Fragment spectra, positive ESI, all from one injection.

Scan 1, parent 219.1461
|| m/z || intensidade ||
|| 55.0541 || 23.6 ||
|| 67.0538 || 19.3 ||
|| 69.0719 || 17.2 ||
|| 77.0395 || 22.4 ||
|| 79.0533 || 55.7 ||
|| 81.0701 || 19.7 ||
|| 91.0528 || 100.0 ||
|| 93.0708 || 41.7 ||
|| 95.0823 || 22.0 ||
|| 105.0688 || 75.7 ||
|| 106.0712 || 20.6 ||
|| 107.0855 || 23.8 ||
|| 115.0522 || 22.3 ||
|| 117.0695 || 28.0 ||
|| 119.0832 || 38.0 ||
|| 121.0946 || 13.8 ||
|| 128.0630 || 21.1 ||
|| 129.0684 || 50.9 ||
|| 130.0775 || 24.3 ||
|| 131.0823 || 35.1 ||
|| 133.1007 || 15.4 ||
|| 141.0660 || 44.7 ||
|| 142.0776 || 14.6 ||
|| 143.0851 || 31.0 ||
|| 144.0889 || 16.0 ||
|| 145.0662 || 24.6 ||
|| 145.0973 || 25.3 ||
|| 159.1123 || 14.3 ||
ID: By mass alone: 107.0855 C8H11+, 93.0708 C7H9+, 81.0701 C6H9+, 55.0541 C4H7+. Candidate ion formulas, none certain: C13H19N2O+ 0.10. Elutes at 17.9 min.

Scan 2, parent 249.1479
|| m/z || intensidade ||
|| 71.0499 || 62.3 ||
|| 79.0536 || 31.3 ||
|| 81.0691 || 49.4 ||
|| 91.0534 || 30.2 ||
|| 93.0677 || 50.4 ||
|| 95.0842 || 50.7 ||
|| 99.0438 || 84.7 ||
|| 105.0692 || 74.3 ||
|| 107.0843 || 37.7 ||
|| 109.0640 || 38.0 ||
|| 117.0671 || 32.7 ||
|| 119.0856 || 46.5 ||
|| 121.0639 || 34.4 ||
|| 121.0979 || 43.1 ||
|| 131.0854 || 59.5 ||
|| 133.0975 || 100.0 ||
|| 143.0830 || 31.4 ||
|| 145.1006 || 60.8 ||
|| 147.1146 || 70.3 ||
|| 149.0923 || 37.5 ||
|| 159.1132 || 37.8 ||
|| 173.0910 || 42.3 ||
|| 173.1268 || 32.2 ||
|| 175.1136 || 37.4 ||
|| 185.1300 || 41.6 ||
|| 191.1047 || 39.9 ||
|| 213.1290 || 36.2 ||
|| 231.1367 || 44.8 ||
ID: Likely formula C15H20O3 ([M+H]+, ion C15H21O3+). Likely class: Prenol lipids. Elutes at 17.9 min.
Chance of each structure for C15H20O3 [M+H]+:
- parthenolide, C=C1C(=O)OC2C1CCC(C)=CCCC1(C)OC21: 12%
- C=C1C(=O)OC2CC(C)C(CCC(C)=O)=CCC12: 4%
- something else: 84%
Assigned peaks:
- 71.0499 = C4H7O+
- 79.0536 = C6H7+
- 81.0691 = C6H9+
- 91.0534 = C7H7+
- 95.0842 = C7H11+
- 99.0438 = C5H7O2+
- 105.0692 = C8H9+
- 107.0843 = C8H11+
- 109.0640 = C7H9O+
- 119.0856 = C9H11+
- 121.0639 = C8H9O+
- 147.1146 = C11H15+
- 185.1300 = C14H17+ (loss of CH2O2 + H2O)
- 191.1047 = C12H15O2+ (loss of C3H6O)
- 231.1367 = C15H19O2+ (loss of H2O)

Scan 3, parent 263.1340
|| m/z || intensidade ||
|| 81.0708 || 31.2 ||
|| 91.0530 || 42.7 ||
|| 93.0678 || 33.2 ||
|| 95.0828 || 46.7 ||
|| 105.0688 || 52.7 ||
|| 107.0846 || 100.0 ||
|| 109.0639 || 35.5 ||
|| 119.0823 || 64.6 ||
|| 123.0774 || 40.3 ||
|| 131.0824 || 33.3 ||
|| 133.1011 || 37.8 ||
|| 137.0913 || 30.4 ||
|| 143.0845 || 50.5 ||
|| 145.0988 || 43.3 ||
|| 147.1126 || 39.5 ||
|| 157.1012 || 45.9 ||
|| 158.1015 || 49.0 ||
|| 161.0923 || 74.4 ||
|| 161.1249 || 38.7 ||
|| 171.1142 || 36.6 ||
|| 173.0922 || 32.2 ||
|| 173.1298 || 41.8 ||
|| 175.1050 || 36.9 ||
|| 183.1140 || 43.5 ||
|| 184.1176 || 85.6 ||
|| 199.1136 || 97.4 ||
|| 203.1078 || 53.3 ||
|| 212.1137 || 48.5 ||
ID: By mass alone: 81.0708 C6H9+. Elutes at 18.0 min.

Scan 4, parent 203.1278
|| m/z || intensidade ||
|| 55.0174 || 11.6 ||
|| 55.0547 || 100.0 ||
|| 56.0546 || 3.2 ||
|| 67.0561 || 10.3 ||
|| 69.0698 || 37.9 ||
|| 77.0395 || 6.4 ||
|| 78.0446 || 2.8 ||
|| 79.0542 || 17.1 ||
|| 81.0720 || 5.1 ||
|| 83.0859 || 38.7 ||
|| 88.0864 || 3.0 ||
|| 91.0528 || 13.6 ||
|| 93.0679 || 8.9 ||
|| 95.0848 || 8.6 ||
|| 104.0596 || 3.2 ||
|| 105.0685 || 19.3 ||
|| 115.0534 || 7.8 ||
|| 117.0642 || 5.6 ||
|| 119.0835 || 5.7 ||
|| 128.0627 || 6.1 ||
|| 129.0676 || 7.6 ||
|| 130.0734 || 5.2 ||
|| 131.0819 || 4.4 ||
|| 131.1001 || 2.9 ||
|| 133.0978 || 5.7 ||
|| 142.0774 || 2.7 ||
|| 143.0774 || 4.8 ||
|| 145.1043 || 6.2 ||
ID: Likely formula C10H18O4 ([M+H]+, ion C10H19O4+). Elutes at 18.4 min.
Chance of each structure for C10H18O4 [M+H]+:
- Sebacic acid, O=C(O)CCCCCCCCC(=O)O: 7%
- 8-ethoxy-8-oxooctanoic acid, CCOC(=O)CCCCCCC(=O)O: 4%
- something else: 89%
Assigned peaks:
- 55.0174 = C3H3O+
- 55.0547 = C4H7+
- 69.0698 = C5H9+
- 77.0395 = C6H5+
- 79.0542 = C6H7+
- 83.0859 = C6H11+
- 91.0528 = C7H7+
- 93.0679 = C7H9+
- 95.0848 = C7H11+
- 105.0685 = C8H9+ (loss of C2H10O4)
- 115.0534 = C9H7+ (loss of CH12O4)
- 119.0835 = C9H11+ (loss of CH8O4)

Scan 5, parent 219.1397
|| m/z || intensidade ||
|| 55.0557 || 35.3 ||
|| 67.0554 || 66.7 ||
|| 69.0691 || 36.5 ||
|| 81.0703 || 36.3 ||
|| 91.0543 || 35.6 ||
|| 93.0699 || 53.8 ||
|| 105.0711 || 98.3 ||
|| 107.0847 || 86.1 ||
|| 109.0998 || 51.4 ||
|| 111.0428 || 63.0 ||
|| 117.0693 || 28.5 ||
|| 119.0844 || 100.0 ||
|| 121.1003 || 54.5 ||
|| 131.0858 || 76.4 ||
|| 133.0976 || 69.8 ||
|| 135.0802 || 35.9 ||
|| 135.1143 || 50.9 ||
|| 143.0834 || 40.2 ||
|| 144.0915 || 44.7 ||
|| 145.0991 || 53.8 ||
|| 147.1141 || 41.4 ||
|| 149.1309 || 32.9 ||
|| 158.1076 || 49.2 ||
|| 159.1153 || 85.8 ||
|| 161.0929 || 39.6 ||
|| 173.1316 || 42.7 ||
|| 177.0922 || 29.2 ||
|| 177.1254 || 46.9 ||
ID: Precursor loses C3H6 to 177.0922. By mass alone: 93.0699 C7H9+, 91.0543 C7H7+, 81.0703 C6H9+, 69.0691 C5H9+, 67.0554 C5H7+. Elutes at 18.5 min.

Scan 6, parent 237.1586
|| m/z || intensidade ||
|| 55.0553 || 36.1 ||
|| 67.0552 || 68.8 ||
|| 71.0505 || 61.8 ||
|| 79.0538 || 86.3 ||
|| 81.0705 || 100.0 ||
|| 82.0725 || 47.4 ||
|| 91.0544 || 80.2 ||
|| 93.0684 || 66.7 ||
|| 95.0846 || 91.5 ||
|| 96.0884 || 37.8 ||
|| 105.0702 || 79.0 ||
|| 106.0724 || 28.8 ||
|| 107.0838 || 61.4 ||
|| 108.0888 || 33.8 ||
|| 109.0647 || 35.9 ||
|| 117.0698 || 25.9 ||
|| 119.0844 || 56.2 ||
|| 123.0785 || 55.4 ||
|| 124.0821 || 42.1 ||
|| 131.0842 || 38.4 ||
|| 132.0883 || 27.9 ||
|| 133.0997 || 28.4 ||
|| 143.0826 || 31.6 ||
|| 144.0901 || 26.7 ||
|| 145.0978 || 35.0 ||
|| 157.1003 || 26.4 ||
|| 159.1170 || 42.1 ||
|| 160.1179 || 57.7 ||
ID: The ion at 119.0844 would be the monomer if this is a proton-bound dimer. By mass alone: 159.1170 C12H15+, 117.0698 C9H9+, 105.0702 C8H9+, 91.0544 C7H7+, 81.0705 C6H9+, 79.0538 C6H7+, 67.0552 C5H7+, 55.0553 C4H7+. Candidate ion formulas, none certain: C13H21N2O2+ 0.43. Elutes at 18.7 min.

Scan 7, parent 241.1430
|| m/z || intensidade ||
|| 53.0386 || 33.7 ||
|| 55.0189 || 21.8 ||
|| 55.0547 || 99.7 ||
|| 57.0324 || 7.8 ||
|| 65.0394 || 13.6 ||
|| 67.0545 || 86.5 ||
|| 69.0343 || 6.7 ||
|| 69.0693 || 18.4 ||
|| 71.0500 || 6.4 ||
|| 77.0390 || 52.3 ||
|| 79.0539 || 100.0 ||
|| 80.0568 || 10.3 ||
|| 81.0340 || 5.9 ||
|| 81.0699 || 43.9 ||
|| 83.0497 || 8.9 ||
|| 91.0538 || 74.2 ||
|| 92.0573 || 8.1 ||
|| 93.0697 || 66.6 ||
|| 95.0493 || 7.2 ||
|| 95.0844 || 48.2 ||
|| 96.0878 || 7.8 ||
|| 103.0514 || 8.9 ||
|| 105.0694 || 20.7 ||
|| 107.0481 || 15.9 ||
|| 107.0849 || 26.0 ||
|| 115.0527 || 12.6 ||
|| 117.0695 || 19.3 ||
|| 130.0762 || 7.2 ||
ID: Tentative composition C13H21O4+. Elutes at 18.7 min.
Assigned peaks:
- 53.0386 = C4H5+
- 55.0189 = C3H3O+
- 55.0547 = C4H7+
- 57.0324 = C3H5O+
- 65.0394 = C5H5+
- 67.0545 = C5H7+
- 69.0343 = C4H5O+
- 69.0693 = C5H9+
- 71.0500 = C4H7O+
- 77.0390 = C6H5+
- 79.0539 = C6H7+
- 81.0340 = C5H5O+
- 81.0699 = C6H9+
- 83.0497 = C5H7O+
- 91.0538 = C7H7+
- 93.0697 = C7H9+
- 95.0493 = C6H7O+
- 95.0844 = C7H11+
- 105.0694 = C8H9+
- 107.0481 = C7H7O+
- 107.0849 = C8H11+
- 115.0527 = C9H7+
- 117.0695 = C9H9+

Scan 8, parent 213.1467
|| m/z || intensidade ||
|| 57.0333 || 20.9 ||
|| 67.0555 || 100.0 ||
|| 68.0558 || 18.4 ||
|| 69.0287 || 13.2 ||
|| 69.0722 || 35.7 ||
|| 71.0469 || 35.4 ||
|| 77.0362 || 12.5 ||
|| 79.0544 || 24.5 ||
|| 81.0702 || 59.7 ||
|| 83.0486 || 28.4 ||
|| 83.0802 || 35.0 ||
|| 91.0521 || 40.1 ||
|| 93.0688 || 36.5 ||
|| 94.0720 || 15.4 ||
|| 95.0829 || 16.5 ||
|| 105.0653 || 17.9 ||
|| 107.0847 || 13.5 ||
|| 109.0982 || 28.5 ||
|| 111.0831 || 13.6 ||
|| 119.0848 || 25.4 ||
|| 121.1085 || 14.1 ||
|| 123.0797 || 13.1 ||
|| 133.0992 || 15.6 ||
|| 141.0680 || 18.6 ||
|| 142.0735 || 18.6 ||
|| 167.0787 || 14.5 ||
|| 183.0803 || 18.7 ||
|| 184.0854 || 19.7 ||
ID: Ion formula C12H21O3+; adduct and structure open. Much of the strong signal is not assigned to this ion. Elutes at 19.0 min.

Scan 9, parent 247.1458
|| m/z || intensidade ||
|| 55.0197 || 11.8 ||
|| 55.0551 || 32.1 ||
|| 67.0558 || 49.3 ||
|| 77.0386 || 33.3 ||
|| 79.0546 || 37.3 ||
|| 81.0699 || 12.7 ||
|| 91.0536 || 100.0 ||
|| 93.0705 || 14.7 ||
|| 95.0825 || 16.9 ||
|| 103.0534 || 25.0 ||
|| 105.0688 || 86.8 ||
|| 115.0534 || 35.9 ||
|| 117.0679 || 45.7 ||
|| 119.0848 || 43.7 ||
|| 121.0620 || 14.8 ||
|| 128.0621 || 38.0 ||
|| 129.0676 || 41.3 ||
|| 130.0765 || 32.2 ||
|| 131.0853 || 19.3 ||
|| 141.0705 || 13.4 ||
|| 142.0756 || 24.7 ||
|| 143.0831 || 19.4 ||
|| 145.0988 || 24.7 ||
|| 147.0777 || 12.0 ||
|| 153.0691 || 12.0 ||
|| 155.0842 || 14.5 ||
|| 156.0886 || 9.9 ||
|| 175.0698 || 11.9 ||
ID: By mass alone: 93.0705 C7H9+, 81.0699 C6H9+, 79.0546 C6H7+, 77.0386 C6H5+, 55.0551 C4H7+. Elutes at 19.2 min.

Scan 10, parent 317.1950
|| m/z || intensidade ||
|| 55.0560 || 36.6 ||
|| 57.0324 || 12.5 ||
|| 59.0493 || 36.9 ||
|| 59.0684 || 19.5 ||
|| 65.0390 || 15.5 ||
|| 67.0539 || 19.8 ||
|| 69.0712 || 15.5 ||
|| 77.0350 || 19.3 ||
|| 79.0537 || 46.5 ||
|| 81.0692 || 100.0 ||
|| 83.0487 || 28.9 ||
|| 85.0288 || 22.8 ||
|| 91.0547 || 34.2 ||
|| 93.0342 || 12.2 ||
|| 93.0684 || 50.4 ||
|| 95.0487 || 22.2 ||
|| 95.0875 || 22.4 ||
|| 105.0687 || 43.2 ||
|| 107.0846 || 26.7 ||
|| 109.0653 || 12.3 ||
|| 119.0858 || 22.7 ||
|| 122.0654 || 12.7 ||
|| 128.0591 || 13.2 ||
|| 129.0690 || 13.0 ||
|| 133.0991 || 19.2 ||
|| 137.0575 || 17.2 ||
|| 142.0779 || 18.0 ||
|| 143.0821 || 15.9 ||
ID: Tentative composition C16H29O6+. Elutes at 19.6 min.
Assigned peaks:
- 57.0324 = C3H5O+
- 59.0493 = C3H7O+
- 65.0390 = C5H5+
- 67.0539 = C5H7+
- 79.0537 = C6H7+
- 81.0692 = C6H9+
- 83.0487 = C5H7O+
- 85.0288 = C4H5O2+
- 91.0547 = C7H7+
- 93.0342 = C6H5O+
- 93.0684 = C7H9+
- 95.0487 = C6H7O+
- 105.0687 = C8H9+
- 107.0846 = C8H11+
- 109.0653 = C7H9O+
- 119.0858 = C9H11+
- 137.0575 = C8H9O2+

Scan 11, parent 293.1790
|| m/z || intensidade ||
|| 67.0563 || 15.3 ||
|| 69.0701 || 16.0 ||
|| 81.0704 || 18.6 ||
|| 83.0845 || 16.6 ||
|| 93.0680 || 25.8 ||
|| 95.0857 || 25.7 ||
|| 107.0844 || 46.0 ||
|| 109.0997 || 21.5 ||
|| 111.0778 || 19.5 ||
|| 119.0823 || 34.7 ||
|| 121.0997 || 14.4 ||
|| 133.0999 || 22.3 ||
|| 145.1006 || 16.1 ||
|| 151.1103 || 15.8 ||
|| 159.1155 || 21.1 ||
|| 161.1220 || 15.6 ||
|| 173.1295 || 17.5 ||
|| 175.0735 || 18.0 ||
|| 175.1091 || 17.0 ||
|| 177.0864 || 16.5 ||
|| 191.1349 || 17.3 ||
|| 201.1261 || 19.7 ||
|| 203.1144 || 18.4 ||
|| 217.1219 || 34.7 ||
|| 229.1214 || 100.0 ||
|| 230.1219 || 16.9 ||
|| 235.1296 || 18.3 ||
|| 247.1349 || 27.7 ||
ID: By mass alone: 95.0857 C7H11+, 83.0845 C6H11+, 81.0704 C6H9+, 69.0701 C5H9+. Elutes at 19.7 min.

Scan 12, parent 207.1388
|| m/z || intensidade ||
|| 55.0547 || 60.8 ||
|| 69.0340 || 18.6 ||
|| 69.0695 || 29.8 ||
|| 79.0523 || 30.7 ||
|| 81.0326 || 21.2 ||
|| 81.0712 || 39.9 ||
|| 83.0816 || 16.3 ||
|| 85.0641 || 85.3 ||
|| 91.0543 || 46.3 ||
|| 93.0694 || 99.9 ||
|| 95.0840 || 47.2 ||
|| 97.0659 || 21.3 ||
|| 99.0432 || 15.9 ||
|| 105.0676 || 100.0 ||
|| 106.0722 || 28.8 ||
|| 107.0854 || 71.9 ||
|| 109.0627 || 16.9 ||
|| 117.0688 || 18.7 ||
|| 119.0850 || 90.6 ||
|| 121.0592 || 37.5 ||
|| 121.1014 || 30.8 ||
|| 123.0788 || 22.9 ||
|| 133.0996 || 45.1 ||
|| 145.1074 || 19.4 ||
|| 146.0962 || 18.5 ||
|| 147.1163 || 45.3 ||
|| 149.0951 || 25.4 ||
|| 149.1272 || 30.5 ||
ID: Tentative composition C13H19O2+. Elutes at 20.1 min.
Assigned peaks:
- 55.0547 = C4H7+
- 69.0340 = C4H5O+
- 69.0695 = C5H9+
- 81.0326 = C5H5O+
- 85.0641 = C5H9O+
- 91.0543 = C7H7+
- 93.0694 = C7H9+
- 95.0840 = C7H11+
- 99.0432 = C5H7O2+
- 107.0854 = C8H11+
- 109.0627 = C7H9O+ (loss of C6H10O)
- 117.0688 = C9H9+ (loss of C4H10O2)
- 119.0850 = C9H11+ (loss of C4H8O2)
- 123.0788 = C8H11O+ (loss of C5H8O)
- 147.1163 = C11H15+ (loss of C2H4O2)
- 149.0951 = C10H13O+ (loss of C3H6O)

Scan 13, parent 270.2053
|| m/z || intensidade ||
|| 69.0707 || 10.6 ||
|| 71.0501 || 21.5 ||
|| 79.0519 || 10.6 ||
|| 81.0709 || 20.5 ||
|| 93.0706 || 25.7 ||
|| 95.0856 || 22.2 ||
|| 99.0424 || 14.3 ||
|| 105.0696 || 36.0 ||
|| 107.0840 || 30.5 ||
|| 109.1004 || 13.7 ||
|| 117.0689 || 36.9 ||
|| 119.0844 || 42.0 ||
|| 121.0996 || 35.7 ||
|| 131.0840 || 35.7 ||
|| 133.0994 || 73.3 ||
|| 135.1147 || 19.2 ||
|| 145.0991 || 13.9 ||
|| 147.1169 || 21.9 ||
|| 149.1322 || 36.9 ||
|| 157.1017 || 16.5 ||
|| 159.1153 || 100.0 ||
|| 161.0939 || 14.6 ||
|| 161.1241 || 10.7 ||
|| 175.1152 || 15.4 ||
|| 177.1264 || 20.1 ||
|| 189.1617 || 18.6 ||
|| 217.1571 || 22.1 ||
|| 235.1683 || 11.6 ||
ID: Likely formula C15H24O3 ([M+NH4]+, ion C15H28NO3+). Elutes at 20.1 min.
Assigned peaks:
- 69.0707 = C5H9+
- 71.0501 = C4H7O+
- 81.0709 = C6H9+
- 93.0706 = C7H9+
- 95.0856 = C7H11+
- 99.0424 = C5H7O2+
- 105.0696 = C8H9+
- 107.0840 = C8H11+
- 109.1004 = C8H13+
- 117.0689 = C9H9+
- 119.0844 = C9H11+
- 135.1147 = C10H15+
- 147.1169 = C11H15+
- 149.1322 = C11H17+
- 157.1017 = C12H13+
- 159.1153 = C12H15+
- 177.1264 = C12H17O+ (loss of C3H11NO2)
- 189.1617 = C14H21+ (loss of CH7NO3)
- 217.1571 = C15H21O+ (loss of 2 H2O + NH3)
- 235.1683 = C15H23O2+ (loss of H2O + NH3)

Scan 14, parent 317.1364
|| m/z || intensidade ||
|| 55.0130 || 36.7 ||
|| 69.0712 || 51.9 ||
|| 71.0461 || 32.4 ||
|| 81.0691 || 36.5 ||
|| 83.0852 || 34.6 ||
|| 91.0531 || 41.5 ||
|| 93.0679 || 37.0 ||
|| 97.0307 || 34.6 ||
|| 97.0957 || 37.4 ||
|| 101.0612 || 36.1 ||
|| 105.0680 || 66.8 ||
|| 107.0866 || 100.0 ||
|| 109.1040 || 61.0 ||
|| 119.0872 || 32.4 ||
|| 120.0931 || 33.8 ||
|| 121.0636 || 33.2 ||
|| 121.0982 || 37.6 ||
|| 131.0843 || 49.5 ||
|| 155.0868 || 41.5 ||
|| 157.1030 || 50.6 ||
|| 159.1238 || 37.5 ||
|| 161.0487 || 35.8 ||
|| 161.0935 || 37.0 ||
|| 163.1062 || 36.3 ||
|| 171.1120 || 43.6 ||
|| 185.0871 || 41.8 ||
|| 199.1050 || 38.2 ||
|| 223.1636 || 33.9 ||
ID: Tentative composition C16H22NaO5+. This ion alone may not settle the call. Elutes at 20.4 min.

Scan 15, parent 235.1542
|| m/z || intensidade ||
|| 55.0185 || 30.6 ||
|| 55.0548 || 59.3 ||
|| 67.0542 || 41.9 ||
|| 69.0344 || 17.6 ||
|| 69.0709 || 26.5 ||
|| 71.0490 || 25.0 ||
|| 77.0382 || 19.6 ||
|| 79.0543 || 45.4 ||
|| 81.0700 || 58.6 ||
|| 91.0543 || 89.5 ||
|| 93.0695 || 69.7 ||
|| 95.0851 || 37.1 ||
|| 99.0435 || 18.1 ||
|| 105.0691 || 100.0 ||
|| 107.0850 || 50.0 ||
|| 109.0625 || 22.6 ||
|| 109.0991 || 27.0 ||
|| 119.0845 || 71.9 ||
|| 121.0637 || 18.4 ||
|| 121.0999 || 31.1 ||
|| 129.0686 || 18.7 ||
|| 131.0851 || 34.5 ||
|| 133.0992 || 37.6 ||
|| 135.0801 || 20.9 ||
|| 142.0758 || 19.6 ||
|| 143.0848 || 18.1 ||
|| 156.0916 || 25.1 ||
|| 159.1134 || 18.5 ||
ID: Tentative composition C11H23O5+. The call may need more than this one scan. Elutes at 20.4 min.
Chance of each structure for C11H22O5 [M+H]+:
- 9,10,11-trihydroxyundecanoic acid, O=C(O)CCCCCCCC(O)C(O)CO: 10%
- something else: 90%
Assigned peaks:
- 55.0185 = C3H3O+
- 55.0548 = C4H7+
- 67.0542 = C5H7+
- 69.0344 = C4H5O+
- 69.0709 = C5H9+
- 71.0490 = C4H7O+
- 77.0382 = C6H5+
- 79.0543 = C6H7+
- 81.0700 = C6H9+
- 91.0543 = C7H7+
- 93.0695 = C7H9+
- 95.0851 = C7H11+
- 99.0435 = C5H7O2+
- 105.0691 = C8H9+
- 107.0850 = C8H11+
- 109.0991 = C8H13+
- 119.0845 = C9H11+
- 121.0637 = C8H9O+
- 135.0801 = C9H11O+

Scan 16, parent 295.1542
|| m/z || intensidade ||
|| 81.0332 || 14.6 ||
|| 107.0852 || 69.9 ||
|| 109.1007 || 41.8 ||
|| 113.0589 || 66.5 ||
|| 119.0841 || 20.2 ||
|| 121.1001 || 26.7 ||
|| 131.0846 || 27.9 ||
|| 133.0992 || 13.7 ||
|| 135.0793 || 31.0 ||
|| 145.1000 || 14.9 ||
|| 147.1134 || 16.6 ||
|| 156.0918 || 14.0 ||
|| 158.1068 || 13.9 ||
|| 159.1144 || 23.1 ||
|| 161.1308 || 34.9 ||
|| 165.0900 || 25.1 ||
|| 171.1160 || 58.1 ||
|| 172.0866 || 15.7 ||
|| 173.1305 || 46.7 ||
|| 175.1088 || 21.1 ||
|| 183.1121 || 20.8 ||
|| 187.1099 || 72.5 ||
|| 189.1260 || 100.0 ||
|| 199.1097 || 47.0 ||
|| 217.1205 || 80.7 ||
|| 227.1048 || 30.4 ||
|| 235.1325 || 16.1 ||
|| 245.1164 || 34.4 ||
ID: Tentative composition C16H23O5+. Elutes at 20.4 min.
Assigned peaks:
- 81.0332 = C5H5O+
- 107.0852 = C8H11+
- 109.1007 = C8H13+
- 113.0589 = C6H9O2+
- 119.0841 = C9H11+
- 135.0793 = C9H11O+
- 161.1308 = C12H17+
- 165.0900 = C10H13O2+
- 171.1160 = C13H15+
- 173.1305 = C13H17+
- 187.1099 = C13H15O+
- 189.1260 = C13H17O+
- 199.1097 = C14H15O+ (loss of C2H8O4)
- 217.1205 = C14H17O2+ (loss of C2H6O3)
- 227.1048 = C15H15O2+ (loss of CH8O3)
- 235.1325 = C14H19O3+ (loss of C2H4O2)
- 245.1164 = C15H17O3+ (loss of CH6O2)

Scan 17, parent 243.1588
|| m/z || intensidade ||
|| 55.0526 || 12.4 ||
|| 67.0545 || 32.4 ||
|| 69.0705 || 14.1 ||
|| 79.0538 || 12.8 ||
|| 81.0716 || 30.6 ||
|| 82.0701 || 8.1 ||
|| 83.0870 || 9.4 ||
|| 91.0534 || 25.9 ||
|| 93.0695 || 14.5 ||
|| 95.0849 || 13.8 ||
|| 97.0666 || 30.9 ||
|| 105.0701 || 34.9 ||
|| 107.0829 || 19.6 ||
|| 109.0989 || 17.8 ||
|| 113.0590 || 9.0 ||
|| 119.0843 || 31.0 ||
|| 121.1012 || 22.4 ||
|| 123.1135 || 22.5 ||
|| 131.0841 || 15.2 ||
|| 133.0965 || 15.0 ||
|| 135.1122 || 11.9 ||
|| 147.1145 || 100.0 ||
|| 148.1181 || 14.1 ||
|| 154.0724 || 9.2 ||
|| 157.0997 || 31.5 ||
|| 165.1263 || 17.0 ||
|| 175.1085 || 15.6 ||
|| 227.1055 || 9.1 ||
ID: Ion formula C13H23O4+; adduct and structure open. Elutes at 20.5 min.
Assigned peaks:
- 55.0526 = C4H7+
- 67.0545 = C5H7+
- 69.0705 = C5H9+
- 79.0538 = C6H7+
- 91.0534 = C7H7+
- 93.0695 = C7H9+
- 95.0849 = C7H11+
- 105.0701 = C8H9+
- 113.0590 = C6H9O2+
- 119.0843 = C9H11+
- 157.0997 = C12H13+ (loss of CH10O4)
- 165.1263 = C11H17O+ (loss of C2H6O3)

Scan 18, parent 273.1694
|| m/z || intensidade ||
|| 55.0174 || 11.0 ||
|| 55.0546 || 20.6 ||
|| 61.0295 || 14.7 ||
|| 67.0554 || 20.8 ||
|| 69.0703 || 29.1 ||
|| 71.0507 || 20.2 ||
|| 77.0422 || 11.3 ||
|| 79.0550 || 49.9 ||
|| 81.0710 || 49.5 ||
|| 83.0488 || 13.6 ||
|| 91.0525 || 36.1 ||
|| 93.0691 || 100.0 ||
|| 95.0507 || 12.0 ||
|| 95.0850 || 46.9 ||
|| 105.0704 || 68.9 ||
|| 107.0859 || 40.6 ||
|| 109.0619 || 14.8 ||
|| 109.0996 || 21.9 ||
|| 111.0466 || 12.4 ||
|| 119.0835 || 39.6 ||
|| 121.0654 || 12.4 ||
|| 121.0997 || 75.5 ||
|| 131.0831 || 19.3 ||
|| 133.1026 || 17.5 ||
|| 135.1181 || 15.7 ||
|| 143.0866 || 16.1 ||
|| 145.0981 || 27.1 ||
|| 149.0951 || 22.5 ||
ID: By mass alone: 107.0859 C8H11+, 95.0850 C7H11+, 81.0710 C6H9+, 79.0550 C6H7+, 69.0703 C5H9+, 67.0554 C5H7+, 61.0295 C2H5O2+, 55.0546 C4H7+, 55.0174 C3H3O+. Candidate ion formulas, none certain: C14H25O5+ 0.49. Elutes at 20.5 min.

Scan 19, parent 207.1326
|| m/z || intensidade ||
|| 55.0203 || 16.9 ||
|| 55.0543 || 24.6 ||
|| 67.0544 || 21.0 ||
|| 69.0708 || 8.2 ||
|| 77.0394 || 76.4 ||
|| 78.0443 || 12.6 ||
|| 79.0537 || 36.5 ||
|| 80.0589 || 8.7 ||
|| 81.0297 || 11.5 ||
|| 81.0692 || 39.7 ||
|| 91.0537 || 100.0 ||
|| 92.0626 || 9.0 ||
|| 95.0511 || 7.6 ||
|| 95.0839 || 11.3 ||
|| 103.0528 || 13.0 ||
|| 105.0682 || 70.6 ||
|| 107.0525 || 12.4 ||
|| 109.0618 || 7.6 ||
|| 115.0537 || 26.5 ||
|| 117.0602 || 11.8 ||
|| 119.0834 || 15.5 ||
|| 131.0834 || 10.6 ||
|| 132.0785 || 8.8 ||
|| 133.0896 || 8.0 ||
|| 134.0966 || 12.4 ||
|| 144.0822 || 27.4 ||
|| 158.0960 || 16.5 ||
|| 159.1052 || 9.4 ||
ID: By mass alone: 55.0543 C4H7+. Elutes at 20.7 min.

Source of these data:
Sample origin: Sarcandra hainanensis
Mass spectrometer: 6520B Q-TOF LC/MS
Material: plant extract
Project: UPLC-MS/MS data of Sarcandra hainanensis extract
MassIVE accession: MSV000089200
